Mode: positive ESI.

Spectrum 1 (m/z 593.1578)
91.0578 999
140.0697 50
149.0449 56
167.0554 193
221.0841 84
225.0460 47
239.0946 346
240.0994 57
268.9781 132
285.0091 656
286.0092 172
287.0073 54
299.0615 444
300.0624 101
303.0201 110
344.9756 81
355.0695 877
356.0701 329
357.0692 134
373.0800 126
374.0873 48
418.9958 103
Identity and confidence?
Likely siloxane background ion. RT 4.1 min.

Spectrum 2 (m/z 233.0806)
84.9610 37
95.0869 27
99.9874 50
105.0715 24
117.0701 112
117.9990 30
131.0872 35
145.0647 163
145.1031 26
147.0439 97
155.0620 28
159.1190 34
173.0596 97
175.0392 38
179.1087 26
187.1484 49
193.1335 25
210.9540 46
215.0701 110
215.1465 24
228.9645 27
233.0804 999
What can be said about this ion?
The ion is C13H13O4+. RT 3.7 min.

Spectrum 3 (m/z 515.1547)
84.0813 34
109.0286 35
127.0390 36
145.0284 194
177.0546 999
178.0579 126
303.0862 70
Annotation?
C26H27O11+; most likely C26H26O11 as [M+H]+. No structure assigned. RT 3.7 min.
Candidates for C26H28O12 [M+H-H2O]+, with the chance of each: COc1cc(C=CC(=O)OC2C(O)C(O)C(O)C(OC(=O)C=Cc3ccc(O)c(OC)c3)C2O)ccc1O 9%; COc1cc(C=CC(=O)OC2C(O)C(O)C(OC(=O)C=Cc3ccc(O)c(OC)c3)C(O)C2O)ccc1O 6%; not listed 85%
Peak assignments: 145.0284 = C9H5O2+; 177.0546 = C10H9O3+; 303.0862 = C16H15O6+

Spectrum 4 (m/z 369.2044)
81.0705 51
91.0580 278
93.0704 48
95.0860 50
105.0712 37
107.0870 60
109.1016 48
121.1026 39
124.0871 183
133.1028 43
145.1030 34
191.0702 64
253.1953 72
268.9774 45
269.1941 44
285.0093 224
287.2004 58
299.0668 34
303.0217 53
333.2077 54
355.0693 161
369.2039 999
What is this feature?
C21H30NaO4+; most likely C21H30O4 as [M+Na]+. No structure assigned. RT 4.5 min.

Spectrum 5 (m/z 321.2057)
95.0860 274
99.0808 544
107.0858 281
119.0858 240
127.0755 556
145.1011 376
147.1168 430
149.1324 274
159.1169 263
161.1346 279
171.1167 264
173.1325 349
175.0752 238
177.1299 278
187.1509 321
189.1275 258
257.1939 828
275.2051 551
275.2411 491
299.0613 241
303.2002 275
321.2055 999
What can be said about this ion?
C19H29O4+; most likely C19H28O4 as [M+H]+. No structure assigned. RT 4.1 min.
Peak assignments: 95.0860 = C7H11+; 99.0808 = C6H11O+; 107.0858 = C8H11+; 119.0858 = C9H11+; 127.0755 = C7H11O2+ (C12H18O2 lost); 145.1011 = C11H13+ (C8H16O4 lost); 147.1168 = C11H15+ (C8H14O4 lost); 149.1324 = C11H17+ (C8H12O4 lost); 159.1169 = C12H15+ (C7H14O4 lost); 171.1167 = C13H15+ (C6H14O4 lost); 173.1325 = C13H17+ (C6H12O4 lost); 175.0752 = C11H11O2+ (C8H18O2 lost); 189.1275 = C13H17O+ (C6H12O3 lost); 321.2055 = C19H29O4+ precursor

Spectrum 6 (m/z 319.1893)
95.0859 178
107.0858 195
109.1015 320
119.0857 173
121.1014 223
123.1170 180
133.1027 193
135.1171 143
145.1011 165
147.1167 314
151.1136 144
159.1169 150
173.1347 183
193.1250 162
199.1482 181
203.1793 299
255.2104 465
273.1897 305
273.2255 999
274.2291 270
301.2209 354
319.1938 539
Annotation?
Low-mass fragments fit 159.1169 C12H15+, 147.1167 C11H15+, 145.1011 C11H13+, 135.1171 C10H15+, 123.1170 C9H15+, 119.0857 C9H11+, 109.1015 C8H13+, 107.0858 C8H11+, 95.0859 C7H11+. RT 3.8 min.

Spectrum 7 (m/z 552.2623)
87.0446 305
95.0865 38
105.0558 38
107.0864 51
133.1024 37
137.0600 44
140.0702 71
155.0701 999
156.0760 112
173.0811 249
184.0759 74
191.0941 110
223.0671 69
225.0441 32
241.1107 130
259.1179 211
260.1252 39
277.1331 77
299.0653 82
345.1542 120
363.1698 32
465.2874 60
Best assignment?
Likely CC(O)CC(=O)OC(C)CC(=O)OC(C)CC(=O)OC(C)CC(=O)OC(C)CC(=O)OC(C)CC(=O)O (C24H38O13, [M+NH4]+). RT 4.1 min.
Candidates for C24H38O13 [M+NH4]+, with the chance of each: CC(O)CC(=O)OC(C)CC(=O)OC(C)CC(=O)OC(C)CC(=O)OC(C)CC(=O)OC(C)CC(=O)O 73%; not listed 27%
Peak assignments: 87.0446 = C4H7O2+; 107.0864 = C8H11+; 137.0600 = C8H9O2+; 155.0701 = C8H11O3+; 173.0811 = C8H13O4+; 184.0759 = C12H10NO+; 191.0941 = C11H13NO2+•; 241.1107 = C15H15NO2+•; 259.1179 = C12H19O6+; 345.1542 = C16H25O8+

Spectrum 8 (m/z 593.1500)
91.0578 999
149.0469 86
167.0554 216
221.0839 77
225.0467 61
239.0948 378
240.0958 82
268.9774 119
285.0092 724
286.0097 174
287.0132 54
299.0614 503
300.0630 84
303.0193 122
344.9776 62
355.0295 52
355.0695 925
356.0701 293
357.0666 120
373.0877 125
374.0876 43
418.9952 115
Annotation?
Likely siloxane background ion. RT 4.3 min.

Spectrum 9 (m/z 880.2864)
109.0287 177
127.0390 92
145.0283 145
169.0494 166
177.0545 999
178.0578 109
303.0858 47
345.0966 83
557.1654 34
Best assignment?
Tentatively COc1cc(C=CC(=O)OCC2OC(COC(C)=O)(OC3OC(COC(C)=O)C(O)C(OC(C)=O)C3OC(C)=O)C(OC(=O)C=Cc3ccc(O)c(OC)c3)C2O)ccc1O or a related isomer (C40H46O21, [M+NH4]+). RT 4.2 min.
Candidates for C40H46O21 [M+NH4]+, with the chance of each: COc1cc(C=CC(=O)OCC2OC(COC(C)=O)(OC3OC(COC(C)=O)C(OC(C)=O)C(O)C3OC(C)=O)C(OC(=O)C=Cc3ccc(O)c(OC)c3)C2O)ccc1O 30%; COc1cc(C=CC(=O)OCC2OC(COC(C)=O)(OC3OC(COC(C)=O)C(O)C(OC(C)=O)C3OC(C)=O)C(OC(=O)C=Cc3ccc(O)c(OC)c3)C2O)ccc1O 19%; COc1cc(C=CC(=O)OCC2OC(COC(C)=O)(OC3OC(COC(C)=O)C(OC(C)=O)C(OC(C)=O)C3O)C(OC(=O)C=Cc3ccc(O)c(OC)c3)C2O)ccc1O 9%; not listed 42%
Peak assignments: 109.0287 = C6H5O2+; 127.0390 = C6H7O3+; 145.0283 = C9H5O2+; 169.0494 = C8H9O4+; 177.0545 = C10H9O3+; 303.0858 = C16H15O6+; 345.0966 = C18H17O7+

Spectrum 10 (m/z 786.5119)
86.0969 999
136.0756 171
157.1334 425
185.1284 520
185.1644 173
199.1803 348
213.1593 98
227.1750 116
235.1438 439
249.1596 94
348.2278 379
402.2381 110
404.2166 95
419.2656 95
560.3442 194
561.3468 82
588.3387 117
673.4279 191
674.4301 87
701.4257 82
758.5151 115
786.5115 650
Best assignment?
Tentative composition C41H68N7O8+. RT 4.1 min.
Peak assignments: 86.0969 = C5H12N+; 136.0756 = C8H10NO+; 157.1334 = C8H17N2O+; 185.1284 = C9H17N2O2+; 185.1644 = C10H21N2O+; 199.1803 = C11H23N2O+; 213.1593 = C11H21N2O2+; 227.1750 = C12H23N2O2+; 235.1438 = C13H19N2O2+; 249.1596 = C14H21N2O2+; 348.2278 = C19H30N3O3+; 402.2381 = C22H32N3O4+; 560.3442 = C29H46N5O6+; 588.3387 = C30H46N5O7+ (C11H22N2O lost); 673.4279 = C35H57N6O7+ (C6H11NO lost); 701.4257 = C36H57N6O8+ (C5H11N lost); 758.5151 = C40H68N7O7+ (CO lost); 786.5115 = C41H68N7O8+ precursor

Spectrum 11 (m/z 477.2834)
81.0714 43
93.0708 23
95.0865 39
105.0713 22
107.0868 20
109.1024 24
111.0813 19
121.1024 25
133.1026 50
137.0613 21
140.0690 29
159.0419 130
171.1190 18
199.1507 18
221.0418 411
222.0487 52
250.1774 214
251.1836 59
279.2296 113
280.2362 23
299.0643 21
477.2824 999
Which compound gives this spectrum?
Tentative composition C25H42NaO7+. This ion alone may not settle the call. RT 4.1 min.
Peak assignments: 93.0708 = C7H9+; 95.0865 = C7H11+; 111.0813 = C7H11O+; 159.0419 = C8H8NaO2+; 221.0418 = C9H10NaO5+; 279.2296 = C16H32NaO2+ (C9H10O5 lost); 477.2824 = C25H42NaO7+ precursor

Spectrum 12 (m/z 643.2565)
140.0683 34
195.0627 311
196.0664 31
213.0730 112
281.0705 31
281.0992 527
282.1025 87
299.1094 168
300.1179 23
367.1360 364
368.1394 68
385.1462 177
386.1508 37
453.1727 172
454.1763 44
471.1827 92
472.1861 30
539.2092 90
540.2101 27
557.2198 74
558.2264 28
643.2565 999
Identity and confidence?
Likely CC(O)CC(=O)OC(C)CC(=O)OC(C)CC(=O)OC(C)CC(=O)OC(C)CC(=O)OC(C)CC(=O)OC(C)CC(=O)O (C28H44O15, [M+Na]+). RT 4.4 min.
Candidates for C28H44O15 [M+Na]+, with the chance of each: CC(O)CC(=O)OC(C)CC(=O)OC(C)CC(=O)OC(C)CC(=O)OC(C)CC(=O)OC(C)CC(=O)OC(C)CC(=O)O 80%; not listed 20%
Peak assignments: 195.0627 = C8H12NaO4+; 213.0730 = C8H14NaO5+; 281.0992 = C12H18NaO6+; 299.1094 = C12H20NaO7+; 367.1360 = C16H24NaO8+; 385.1462 = C16H26NaO9+; 453.1727 = C20H30NaO10+ (C8H14O5 lost); 471.1827 = C20H32NaO11+ (C8H12O4 lost); 539.2092 = C24H36NaO12+ (C4H8O3 lost); 557.2198 = C24H38NaO13+ (C4H6O2 lost); 643.2565 = C28H44NaO15+ precursor

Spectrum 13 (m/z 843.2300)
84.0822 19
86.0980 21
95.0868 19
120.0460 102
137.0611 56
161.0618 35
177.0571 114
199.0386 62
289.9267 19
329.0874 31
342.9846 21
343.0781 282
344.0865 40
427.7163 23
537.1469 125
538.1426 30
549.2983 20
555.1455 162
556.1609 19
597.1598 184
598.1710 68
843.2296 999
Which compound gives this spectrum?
Tentative composition C38H44NaO20+. RT 3.8 min.
Candidates for C38H44O20 [M+Na]+, with the chance of each: COc1cc(C=CC(=O)OCC2OC(COC(C)=O)(OC3OC(COC(C)=O)C(O)C(O)C3OC(C)=O)C(OC(=O)C=Cc3ccc(O)c(OC)c3)C2O)ccc1O 6%; Smiglaside C (Not validated), COc1cc(C=CC(=O)OCC2OC(CO)(OC3OC(COC(C)=O)C(OC(C)=O)C(O)C3OC(C)=O)C(OC(=O)C=Cc3ccc(O)c(OC)c3)C2O)ccc1O 4%; not listed 90%
Peak assignments: 199.0386 = C12H7O3+; 329.0874 = C14H17O9+; 343.0781 = C16H16NaO7+; 344.0865 = C16H17NaO7+•; 537.1469 = C21H29O16+; 538.1426 = C26H27NaO11+•; 555.1455 = C26H28NaO12+; 843.2296 = C38H44NaO20+ precursor

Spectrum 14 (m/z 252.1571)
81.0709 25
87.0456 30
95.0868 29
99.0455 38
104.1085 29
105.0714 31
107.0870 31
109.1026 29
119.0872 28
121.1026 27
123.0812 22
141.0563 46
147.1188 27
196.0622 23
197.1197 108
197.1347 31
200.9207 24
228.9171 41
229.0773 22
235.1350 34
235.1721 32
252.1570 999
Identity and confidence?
The ion is C12H23NNaO3+. This ion alone may not settle the call. RT 3.4 min.

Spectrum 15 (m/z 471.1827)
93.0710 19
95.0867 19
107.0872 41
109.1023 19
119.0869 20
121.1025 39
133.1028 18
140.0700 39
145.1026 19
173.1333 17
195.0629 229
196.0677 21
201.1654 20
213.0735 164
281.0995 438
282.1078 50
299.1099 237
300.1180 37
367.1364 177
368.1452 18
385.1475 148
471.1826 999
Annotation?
Likely CC(O)CC(=O)OC(C)CC(=O)OC(C)CC(=O)OC(C)CC(=O)OC(C)CC(=O)O (C20H32O11, [M+Na]+). RT 3.6 min.
Candidates for C20H32O11 [M+Na]+, with the chance of each: CC(O)CC(=O)OC(C)CC(=O)OC(C)CC(=O)OC(C)CC(=O)OC(C)CC(=O)O 75%; not listed 25%
Peak assignments: 195.0629 = C8H12NaO4+; 213.0735 = C8H14NaO5+; 281.0995 = C12H18NaO6+ (C8H14O5 lost); 299.1099 = C12H20NaO7+ (C8H12O4 lost); 367.1364 = C16H24NaO8+ (C4H8O3 lost); 471.1826 = C20H32NaO11+ precursor

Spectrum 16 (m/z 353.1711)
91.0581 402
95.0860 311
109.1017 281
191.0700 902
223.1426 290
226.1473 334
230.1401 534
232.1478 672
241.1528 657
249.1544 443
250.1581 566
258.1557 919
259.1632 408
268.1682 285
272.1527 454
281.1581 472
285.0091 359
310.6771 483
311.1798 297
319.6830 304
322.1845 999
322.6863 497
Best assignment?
Low-mass fragments fit 109.1017 C8H13+, 95.0860 C7H11+. RT 4.0 min.

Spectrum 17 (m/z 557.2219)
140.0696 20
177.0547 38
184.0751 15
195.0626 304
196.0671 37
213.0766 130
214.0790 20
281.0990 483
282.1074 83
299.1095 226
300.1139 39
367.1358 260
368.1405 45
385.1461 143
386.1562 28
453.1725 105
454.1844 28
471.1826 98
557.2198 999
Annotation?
Likely CC(O)CC(=O)OC(C)CC(=O)OC(C)CC(=O)OC(C)CC(=O)OC(C)CC(=O)OC(C)CC(=O)O (C24H38O13, [M+Na]+). Class: Carboxylic acids and derivatives. RT 4.0 min.
Candidates for C24H38O13 [M+Na]+, with the chance of each: CC(O)CC(=O)OC(C)CC(=O)OC(C)CC(=O)OC(C)CC(=O)OC(C)CC(=O)OC(C)CC(=O)O 78%; not listed 22%
Peak assignments: 177.0547 = C10H9O3+; 195.0626 = C8H12NaO4+; 213.0766 = C10H13O5+; 281.0990 = C12H18NaO6+; 299.1095 = C12H20NaO7+; 367.1358 = C16H24NaO8+ (C8H14O5 lost); 385.1461 = C16H26NaO9+ (C8H12O4 lost); 453.1725 = C20H30NaO10+ (C4H8O3 lost); 471.1826 = C20H32NaO11+ (C4H6O2 lost); 557.2198 = C24H38NaO13+ precursor

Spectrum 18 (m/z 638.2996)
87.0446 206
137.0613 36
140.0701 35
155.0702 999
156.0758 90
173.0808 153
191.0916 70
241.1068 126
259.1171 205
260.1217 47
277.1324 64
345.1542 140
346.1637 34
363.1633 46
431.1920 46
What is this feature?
Likely CC(O)CC(=O)OC(C)CC(=O)OC(C)CC(=O)OC(C)CC(=O)OC(C)CC(=O)OC(C)CC(=O)OC(C)CC(=O)O (C28H44O15, [M+NH4]+). RT 4.4 min.
Candidates for C28H44O15 [M+NH4]+, with the chance of each: CC(O)CC(=O)OC(C)CC(=O)OC(C)CC(=O)OC(C)CC(=O)OC(C)CC(=O)OC(C)CC(=O)OC(C)CC(=O)O 74%; not listed 26%
Peak assignments: 87.0446 = C4H7O2+; 155.0702 = C8H11O3+; 173.0808 = C8H13O4+; 191.0916 = C8H15O5+; 241.1068 = C12H17O5+; 259.1171 = C12H19O6+; 345.1542 = C16H25O8+; 363.1633 = C16H27O9+; 431.1920 = C20H31O10+

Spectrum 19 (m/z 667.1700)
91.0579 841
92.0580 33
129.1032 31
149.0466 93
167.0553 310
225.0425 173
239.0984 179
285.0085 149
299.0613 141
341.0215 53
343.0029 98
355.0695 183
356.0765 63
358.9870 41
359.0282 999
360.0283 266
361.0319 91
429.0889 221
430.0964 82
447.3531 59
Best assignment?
Likely siloxane background ion. RT 3.8 min.

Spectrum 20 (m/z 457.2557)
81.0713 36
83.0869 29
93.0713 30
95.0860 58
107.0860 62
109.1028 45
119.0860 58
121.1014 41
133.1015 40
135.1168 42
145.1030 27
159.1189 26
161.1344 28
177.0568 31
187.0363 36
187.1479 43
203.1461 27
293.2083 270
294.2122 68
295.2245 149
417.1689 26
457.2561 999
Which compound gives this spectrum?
C25H38NaO6+; most likely C25H38O6 as [M+Na]+. No structure assigned. RT 4.2 min.
Peak assignments: 95.0860 = C7H11+; 107.0860 = C8H11+; 119.0860 = C9H11+; 135.1168 = C10H15+; 187.0363 = C9H8NaO3+; 187.1479 = C14H19+; 293.2083 = C16H30NaO3+ (C9H8O3 lost); 295.2245 = C16H32NaO3+ (C9H6O3 lost); 457.2561 = C25H38NaO6+ precursor

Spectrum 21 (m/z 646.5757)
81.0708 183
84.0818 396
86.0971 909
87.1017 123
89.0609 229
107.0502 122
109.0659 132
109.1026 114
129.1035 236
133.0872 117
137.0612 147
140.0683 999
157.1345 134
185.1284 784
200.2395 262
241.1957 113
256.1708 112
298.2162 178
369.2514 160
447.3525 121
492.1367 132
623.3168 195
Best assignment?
Tentative composition C41H76NO4+. Some main peaks are unassigned, so the spectrum may be mixed. RT 3.7 min.

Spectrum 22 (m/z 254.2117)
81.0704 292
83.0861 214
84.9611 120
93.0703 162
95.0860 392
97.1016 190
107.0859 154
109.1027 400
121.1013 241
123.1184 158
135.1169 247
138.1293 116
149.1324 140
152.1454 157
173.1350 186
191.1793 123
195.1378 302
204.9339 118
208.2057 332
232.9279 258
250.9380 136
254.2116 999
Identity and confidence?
The ion is C15H28NO2+. RT 4.4 min.

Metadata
Source given for the study: Homo sapiens
MS platform: Q Exactive
Preparation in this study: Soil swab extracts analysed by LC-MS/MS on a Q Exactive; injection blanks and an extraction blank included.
Health: pre rupture
Setting: pine forest
Material: soil beneath corpse left hip
Time: 0 days since placement
Treatment: corpse decomposition
Title: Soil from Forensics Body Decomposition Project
